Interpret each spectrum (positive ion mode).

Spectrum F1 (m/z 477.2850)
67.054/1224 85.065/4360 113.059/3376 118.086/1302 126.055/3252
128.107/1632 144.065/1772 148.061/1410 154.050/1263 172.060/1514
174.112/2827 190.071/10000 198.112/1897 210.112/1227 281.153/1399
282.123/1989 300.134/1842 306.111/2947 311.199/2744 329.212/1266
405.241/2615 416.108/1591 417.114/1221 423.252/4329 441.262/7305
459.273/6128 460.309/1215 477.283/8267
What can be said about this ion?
Ion formula C27H41O7+; adduct and structure open. This scan alone may not settle the call. tR 243 s.

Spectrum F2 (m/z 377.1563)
81.070/153[C6H9+] 107.085/203[C8H11+] 133.065/190[C9H9O+] 135.044/2581[C8H7O2+] 136.047/291
145.065/254[C10H9O+] 145.101/226[C11H13+] 147.044/160[C9H7O2+] 147.080/193[C10H11O+] 149.060/204[C9H9O2+]
151.039/141[C8H7O3+] 157.101/139[C12H13+] 159.080/163[C11H11O+] 161.096/422[C11H13O+] 171.080/207[C12H11O+]
173.096/182[C12H13O+] 187.075/517[C12H11O2+ (loss of C6H15NaO5)] 189.091/676[C12H13O2+ (loss of C6H13NaO5)] 198.112/378 199.112/145
205.085/192[C12H13O3+ (loss of C6H13NaO4)] 245.116/371 333.169/164 341.171/199 359.146/3386[C18H24NaO6+ (loss of H2O)]
359.184/188 360.150/420 377.156/10000[C18H26NaO7+ (precursor)]
Identity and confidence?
Ion formula probably C18H26NaO7+. tR 244 s.

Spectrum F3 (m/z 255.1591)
62.060/7552 69.070/4272[C5H9+ (loss of C9H14O4)] 71.049/3060[C4H7O+ (loss of C10H16O3)] 81.070/9289[C6H9+ (loss of C8H14O4)] 87.044/3063[C4H7O2+ (loss of C10H16O2)]
93.070/3813[C7H9+ (loss of C7H14O4)] 95.085/4232[C7H11+ (loss of C7H12O4)] 99.044/2827[C5H7O2+ (loss of C9H16O2)] 99.080/6003[C6H11O+ (loss of C8H12O3)] 107.085/6080[C8H11+ (loss of C6H12O4)]
110.096/3830 111.044/5265[C6H7O2+ (loss of C8H16O2)] 119.085/2879[C9H11+ (loss of C5H12O4)] 121.101/3548 133.101/3850[C10H13+ (loss of C4H10O4)]
135.080/4520[C9H11O+ (loss of C5H12O3)] 159.116/7230[C12H15+ (loss of C2H8O4)] 161.096/2785[C11H13O+ (loss of C3H10O3)] 177.127/5164[C12H17O+ (loss of C2H6O3)] 183.116/3060[C14H15+ (loss of H8O4)]
191.143/3047[C13H19O+ (loss of CH2O2 + H2O)] 201.127/2907[C14H17O+ (loss of 3 H2O)] 219.138/6207[C14H19O2+ (loss of 2 H2O)] 221.117/3907[C13H17O3+ (loss of CH6O)] 237.148/4805[C14H21O3+ (loss of H2O)]
237.165/2914 238.180/10000 239.127/2901[C13H19O4+ (loss of CH4)]
Which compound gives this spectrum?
Ion formula C14H23O4+; adduct and structure open. tR 247 s.

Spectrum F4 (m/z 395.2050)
95.085/1050[C7H11+] 107.085/648[C8H11+] 114.055/707 119.085/905[C9H11+] 132.065/1643
133.101/840[C10H13+] 137.059/1103[C8H9O2+] 145.101/1172[C11H13+] 147.117/604[C11H15+] 151.075/845[C9H11O2+]
156.065/529 159.116/3162[C12H15+] 161.059/598[C10H9O2+] 161.132/580[C12H17+] 173.132/1115[C13H17+]
179.070/2681[C10H11O3+] 197.080/10000[C10H13O4+ (loss of C11H18O3)] 198.084/615 198.112/526 201.163/1119[C15H21+ (loss of C6H10O7)]
211.148/823[C16H19+ (loss of C5H12O7)] 215.091/1312[C10H15O5+ (loss of C11H16O2)] 219.174/873[C15H23O+ (loss of C6H8O6)] 221.153/2600[C14H21O2+ (loss of C7H10O5)] 229.158/5298[C16H21O+ (loss of C5H10O6)]
247.132/839[C15H19O3+ (loss of C6H12O4)] 247.169/6309[C16H23O2+ (loss of C5H8O5)] 265.179/2634[C16H25O3+ (loss of C5H6O4)]
What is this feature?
Ion formula probably C21H31O7+. This scan alone may not settle the call. tR 248 s.
Chance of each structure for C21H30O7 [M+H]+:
- Emerone C, Cc1oc(=O)c2c(c1C)OC1(C)C(C2)C(C)C(C)(O)OC1C(O)C(=O)C(C)C, p=21%
- none of these, p=79%

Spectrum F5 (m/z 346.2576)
60.045/10000[C2H6NO+] 81.070/412[C6H9+] 95.049/787[C6H7O+] 99.080/574[C6H11O+] 107.085/440[C8H11+]
109.101/898[C8H13+] 123.044/533[C7H7O2+] 139.112/869[C9H15O+] 140.071/504[C7H10NO2+] 141.054/972[C7H9O3+]
142.122/614[C8H16NO+] 145.101/510[C11H13+] 149.132/414[C11H17+ (loss of C7H19NO5)] 155.106/909[C9H15O2+ (loss of C9H21NO3)] 169.049/617[C8H9O4+ (loss of C10H27NO)]
173.117/2517[C9H17O3+ (loss of C9H19NO2)] 187.148/503[C14H19+ (loss of C4H17NO5)] 188.151/413 196.133/420 232.154/1233[C11H22NO4+ (loss of C7H14O)]
328.198/557 329.211/593 346.258/2164[C18H36NO5+ (precursor)]
Identity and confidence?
Ion formula probably C18H36NO5+. tR 248 s.

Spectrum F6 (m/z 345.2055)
60.045/8462 95.049/2422[C6H7O+] 107.085/2115[C8H11+] 109.101/1913[C8H13+] 120.044/10000
123.044/2345[C7H7O2+] 125.096/1324[C8H13O+] 138.055/7612 141.054/1829[C7H9O3+] 143.085/3059[C11H11+]
145.064/2280[C10H9O+] 145.101/5654[C11H13+] 147.116/3020[C11H15+ (loss of C10H14O4)] 159.116/1875[C12H15+ (loss of C9H14O4)] 161.096/3906[C11H13O+ (loss of C10H16O3)]
171.080/7793[C12H11O+ (loss of C9H18O3)] 172.084/1714 172.133/2871 173.117/1978[C9H17O3+ (loss of C12H12O)] 185.132/1357[C14H17+ (loss of C7H12O4)]
187.148/6792[C14H19+ (loss of C7H10O4)] 189.091/2578[C12H13O2+ (loss of C9H16O2)] 205.158/1787[C14H21O+ (loss of C7H8O3)] 259.132/1766[C16H19O3+ (loss of C5H10O)] 287.163/2520[C18H23O3+ (loss of C3H6O)]
309.183/1809 327.195/6113[C21H27O3+ (loss of H2O)] 345.206/5664[C21H29O4+ (precursor)]
What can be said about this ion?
Ion formula C21H29O4+; adduct and structure open. tR 249 s.

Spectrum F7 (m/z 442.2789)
68.049/585[C4H6N+] 96.081/322[C6H10N+] 114.055/4395[C5H8NO2+] 123.080/233[C8H11O+] 128.070/304[C6H10NO2+]
135.044/310[C8H7O2+] 140.070/3091[C7H10NO2+] 142.086/311[C7H12NO2+] 156.065/1571[C7H10NO3+] 158.081/248[C7H12NO3+]
194.154/887[C12H20NO+] 238.143/4683[C13H20NO3+] 239.146/386 240.159/1023[C13H22NO3+] 252.159/236[C14H22NO3+ (loss of C9H18O4)]
256.154/1196[C13H22NO4+ (loss of C10H18O3)] 270.169/375[C14H24NO4+ (loss of C9H16O3)] 293.212/277 328.173/195 378.263/970[C22H36NO4+ (loss of CH2O2 + H2O)]
388.247/442[C23H34NO4+ (loss of 3 H2O)] 396.273/1302[C22H38NO5+ (loss of CH2O2)] 406.257/421[C23H36NO5+ (loss of 2 H2O)] 407.257/398 423.251/358
424.267/731 425.267/1687 442.279/10000[C23H40NO7+ (precursor)]
Best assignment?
Ion formula probably C23H40NO7+. This scan alone may not settle the call. tR 250 s.

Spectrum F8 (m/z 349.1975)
81.070/216[C6H9+] 95.049/160[C6H7O+] 95.085/228[C7H11+] 107.085/190[C8H11+] 109.101/834[C8H13+]
110.104/488 121.101/178 151.039/516[C8H7O3+ (loss of C10H23NaO2)] 159.080/316[C11H11O+ (loss of C7H19NaO4)] 161.096/233[C11H13O+ (loss of C7H17NaO4)]
163.112/179[C11H15O+ (loss of C7H15NaO4)] 179.106/170[C11H15O2+ (loss of C7H15NaO3)] 187.075/231[C12H11O2+ (loss of C6H19NaO3)] 217.085/358 220.141/164
247.133/156[C15H19O3+ (loss of C3H11NaO2)] 248.136/285 266.146/164 271.133/227 289.086/174
295.132/203 307.096/232 313.142/894 330.214/304 331.152/883
331.187/3562[C18H28NaO4+ (loss of H2O)] 332.190/404 349.198/10000[C18H30NaO5+ (precursor)]
Best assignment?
Likely formula C18H30O5 ([M+Na]+, ion C18H30NaO5+). tR 251 s.

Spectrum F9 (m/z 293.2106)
67.054/1196[C5H7+] 69.070/1285[C5H9+] 81.070/2102[C6H9+] 93.070/1558[C7H9+] 95.085/1930[C7H11+ (loss of C11H18O3)]
97.065/1787[C6H9O+ (loss of C12H20O2)] 105.070/1229[C8H9+ (loss of C10H20O3)] 107.085/1671[C8H11+ (loss of C10H18O3)] 119.085/1884[C9H11+ (loss of C9H18O3)] 121.101/1711
127.039/4475[C6H7O3+ (loss of C12H22)] 131.085/1172[C10H11+ (loss of C8H18O3)] 133.101/1650[C10H13+ (loss of C8H16O3)] 145.101/1669[C11H13+ (loss of C7H16O3)] 147.116/1315[C11H15+ (loss of C7H14O3)]
149.096/1324[C10H13O+ (loss of C8H16O2)] 151.111/1742[C10H15O+ (loss of C8H14O2)] 156.102/1084 159.117/1732[C12H15+ (loss of C6H14O3)] 163.111/1653[C11H15O+ (loss of C7H14O2)]
173.132/1584[C13H17+ (loss of C5H12O3)] 229.085/2098 257.080/10000 257.189/1829[C18H25O+ (loss of 2 H2O)] 258.084/1137
274.216/1082 275.091/2520 275.200/9438[C18H27O2+ (loss of H2O)]
What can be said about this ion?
Ion formula C18H29O3+; adduct and structure open. tR 252 s.

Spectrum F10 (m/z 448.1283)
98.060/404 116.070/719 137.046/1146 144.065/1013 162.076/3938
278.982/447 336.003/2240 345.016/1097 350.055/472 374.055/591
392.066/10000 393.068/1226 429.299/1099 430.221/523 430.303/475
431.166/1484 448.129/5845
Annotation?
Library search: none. Ranked ion formulas (unconfirmed): C18H28NO8P2+ (69% of fragment height). Losses from the precursor: C4H8 to 392.066. Small ions: 162.076 C6H12NO4+, 144.065 C6H10NO3+, 137.046 C5H5N4O+, 116.070 C5H10NO2+. tR 255 s.

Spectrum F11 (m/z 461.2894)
85.061/880 95.051/690 97.067/716 113.062/2167 123.083/1141
130.052/844 135.047/922 148.063/1401 173.099/692 265.158/1465
267.175/680[C19H23O+ (loss of C8H18O5)] 283.169/1508[C19H23O2+ (loss of C8H18O4)] 295.205/2020[C21H27O+ (loss of C6H14O5)] 311.199/1451[C21H27O2+ (loss of C6H14O4)] 313.216/1421[C21H29O2+ (loss of C6H12O4)]
337.215/1624 349.215/791[C24H29O2+ (loss of C3H12O4)] 367.226/676[C24H31O3+ (loss of C3H10O3)] 385.237/1024[C24H33O4+ (loss of C3H8O2)] 389.247/1713[C27H33O2+ (loss of H8O4)]
407.257/5957[C27H35O3+ (loss of 3 H2O)] 408.260/1008 425.267/10000[C27H37O4+ (loss of 2 H2O)] 426.271/1764 442.264/677
443.277/5928[C27H39O5+ (loss of H2O)] 444.280/1252 461.287/9009[C27H41O6+ (precursor)]
What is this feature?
Likely formula C27H40O6 ([M+H]+, ion C27H41O6+). tR 257 s.

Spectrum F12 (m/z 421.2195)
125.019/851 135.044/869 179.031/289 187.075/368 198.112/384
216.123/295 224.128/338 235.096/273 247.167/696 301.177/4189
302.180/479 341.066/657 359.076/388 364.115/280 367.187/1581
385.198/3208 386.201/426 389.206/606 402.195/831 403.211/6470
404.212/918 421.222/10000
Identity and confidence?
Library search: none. No confident formula. Losses from the precursor: 2 H2O to 385.198, 3 H2O to 367.187. tR 258 s.

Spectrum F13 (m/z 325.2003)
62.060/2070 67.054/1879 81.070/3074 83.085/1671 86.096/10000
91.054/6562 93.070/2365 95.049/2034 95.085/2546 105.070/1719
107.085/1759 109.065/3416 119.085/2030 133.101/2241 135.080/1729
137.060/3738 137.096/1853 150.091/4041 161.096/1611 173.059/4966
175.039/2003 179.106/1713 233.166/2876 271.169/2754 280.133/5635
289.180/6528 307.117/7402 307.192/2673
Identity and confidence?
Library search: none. No confident formula. Losses from the precursor: 2 H2O to 289.180, 3 H2O to 271.169. Small ions: 150.091 C9H12NO+, 137.096 C9H13O+, 137.060 C8H9O2+, 135.080 C9H11O+, 133.101 C10H13+, 119.085 C9H11+, 109.065 C7H9O+, 107.085 C8H11+, 105.070 C8H9+, 95.085 C7H11+, 95.049 C6H7O+, 93.070 C7H9+, 91.054 C7H7+, 86.096 C5H12N+, 83.085 C6H11+, 81.070 C6H9+, 67.054 C5H7+, 62.060 C2H8NO+. Often a marker: 91.054 (benzyl or tropylium), 86.096 (leucine or isoleucine immonium); isomers are possible. tR 258 s.

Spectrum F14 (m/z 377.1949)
87.044/3768[C4H7O2+] 95.085/1748[C7H11+] 107.085/1156[C8H11+] 115.039/1730[C5H7O3+] 119.085/2364[C9H11+]
145.101/5146[C11H13+] 149.059/5212[C9H9O2+] 159.116/1189[C12H15+] 168.102/2651 173.132/5850[C13H17+]
201.127/3074[C14H17O+ (loss of C7H12O5)] 217.122/1658[C14H17O2+ (loss of C7H12O4)] 219.137/2533[C14H19O2+ (loss of C7H10O4)] 245.116/1537[C15H17O3+ (loss of C6H12O3)] 267.137/1365[C18H19O2+ (loss of C3H10O4)]
285.148/1404[C18H21O3+ (loss of C3H8O3)] 285.184/1216[C19H25O2+ (loss of C2H4O4)] 295.168/2883[C20H23O2+ (loss of CH6O4)] 313.179/3519[C20H25O3+ (loss of CH2O2 + H2O)] 316.154/4233
317.157/1510 323.163/3058[C21H23O3+ (loss of 3 H2O)] 334.164/1770 341.174/3745[C21H25O4+ (loss of 2 H2O)] 359.043/1222
359.146/10000 359.185/1347[C21H27O5+ (loss of H2O)] 360.148/1352
Identity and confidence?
Likely formula C21H28O6 ([M+H]+, ion C21H29O6+). tR 260 s.

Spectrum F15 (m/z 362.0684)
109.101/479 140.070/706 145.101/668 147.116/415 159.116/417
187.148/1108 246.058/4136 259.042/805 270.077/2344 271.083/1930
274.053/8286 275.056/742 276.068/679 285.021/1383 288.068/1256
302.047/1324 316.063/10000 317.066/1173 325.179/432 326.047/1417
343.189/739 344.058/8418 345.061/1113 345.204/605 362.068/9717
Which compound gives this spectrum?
Probably not a sample metabolite as such: iron adduct ion, FeC16H20NO5+. tR 262 s.

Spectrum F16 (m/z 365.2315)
81.070/4822[C6H9+] 95.049/3195[C6H7O+] 95.085/2294[C7H11+] 99.080/3610[C6H11O+] 107.085/2946[C8H11+]
109.101/6159[C8H13+] 119.085/3811[C9H11+] 121.101/2092 123.044/5608[C7H7O2+] 133.101/2269[C10H13+]
141.054/3435[C7H9O3+] 145.101/2254[C11H13+] 147.117/2041[C11H15+] 187.148/2662[C14H19+ (loss of C7H14O5)] 189.164/2597[C14H21+ (loss of C7H12O5)]
207.174/2322[C14H23O+ (loss of C7H10O4)] 213.127/3818 221.117/5406[C13H17O3+ (loss of C8H16O2)] 231.137/6311[C15H19O2+ (loss of C6H14O3)] 249.148/10000[C15H21O3+ (loss of C6H12O2)]
304.154/1977 311.200/2526[C21H27O2+ (loss of 3 H2O)] 319.059/3867 329.210/7252[C21H29O3+ (loss of 2 H2O)] 347.054/6519
347.219/6248 348.180/1985 365.232/4178[C21H33O5+ (precursor)]
Which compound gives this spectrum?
Likely formula C21H32O5 ([M+H]+, ion C21H33O5+). Likely class: Prenol lipids. tR 263 s.

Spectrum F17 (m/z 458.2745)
67.054/1687[C5H7+] 71.085/1503[C5H11+] 81.070/1226[C6H9+] 84.044/2898 95.085/1375[C7H11+]
99.080/1786[C6H11O+] 102.055/1166 109.101/3420[C8H13+] 128.070/1326 130.050/1499
139.111/10000[C9H15O+] 148.060/2048 151.111/1243[C10H15O+] 155.106/3508[C9H15O2+] 156.065/2297[C7H10NO3+]
172.060/1223[C7H10NO4+] 173.096/1292[C12H13O+] 173.117/8623[C9H17O3+] 174.076/3757[C7H12NO4+] 230.138/1844[C11H20NO4+]
258.206/1592[C14H28NO3+] 272.149/2312[C13H22NO5+ (loss of C10H18O3)] 286.200/8101[C15H28NO4+ (loss of C8H12O4)] 293.211/4331[C18H29O3+ (loss of C5H11NO5)] 344.169/2617[C16H26NO7+ (loss of C7H14O)]
405.239/1812 423.252/5059 441.262/2583
What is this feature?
Ion formula probably C23H40NO8+. This scan alone may not settle the call. tR 263 s.

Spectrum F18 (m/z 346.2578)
67.054/1544[C5H7+] 69.070/834[C5H9+] 81.070/1141[C6H9+] 93.070/893[C7H9+] 95.049/818[C6H7O+]
95.085/1240[C7H11+] 97.101/890[C7H13+] 105.070/663[C8H9+] 107.085/2114[C8H11+] 109.101/3879[C8H13+]
119.085/861[C9H11+] 121.101/787 125.096/1257[C8H13O+] 133.101/793[C10H13+] 145.101/939[C11H13+]
147.117/725[C11H15+ (loss of C7H21NO5)] 149.060/820[C9H9O2+ (loss of C9H27NO3)] 155.106/3337[C9H15O2+ (loss of C9H21NO3)] 159.116/670[C12H15+ (loss of C6H21NO5)] 173.117/10000[C9H17O3+ (loss of C9H19NO2)]
187.148/740[C14H19+ (loss of C4H17NO5)] 189.112/1322[C9H17O4+ (loss of C9H19NO)] 201.163/749[C15H21+ (loss of C3H15NO5)] 275.200/2632[C18H27O2+ (loss of H9NO3)] 293.211/872[C18H29O3+ (loss of 2 H2O + NH3)]
304.154/855 329.172/848 329.211/639
What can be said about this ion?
Likely formula C18H32O5 ([M+NH4]+, ion C18H36NO5+). Likely class: Fatty Acyls. tR 264 s.

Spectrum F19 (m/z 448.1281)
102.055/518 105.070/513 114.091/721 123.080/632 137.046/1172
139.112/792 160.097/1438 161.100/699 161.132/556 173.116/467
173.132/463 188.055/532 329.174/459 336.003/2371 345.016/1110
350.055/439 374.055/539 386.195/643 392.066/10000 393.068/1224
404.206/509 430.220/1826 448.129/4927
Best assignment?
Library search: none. No confident formula. Losses from the precursor: C4H8 to 392.066. Small ions: 161.132 C12H17+, 160.097 C7H14NO3+, 139.112 C9H15O+, 137.046 C5H5N4O+, 123.080 C8H11O+, 114.091 C6H12NO+, 105.070 C8H9+, 102.055 C4H8NO2+. tR 266 s.

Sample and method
Organism or sample type: Alternaria
Acquired on: Q Exactive
Study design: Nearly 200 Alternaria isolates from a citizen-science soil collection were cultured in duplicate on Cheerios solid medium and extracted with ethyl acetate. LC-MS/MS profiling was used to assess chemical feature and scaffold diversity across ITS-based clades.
Time: 3 weeks
Method: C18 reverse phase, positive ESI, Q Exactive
Extract: ethyl acetate
Material: fungal culture extract
Title: Chemical and Genetic Fungal Diversity
MassIVE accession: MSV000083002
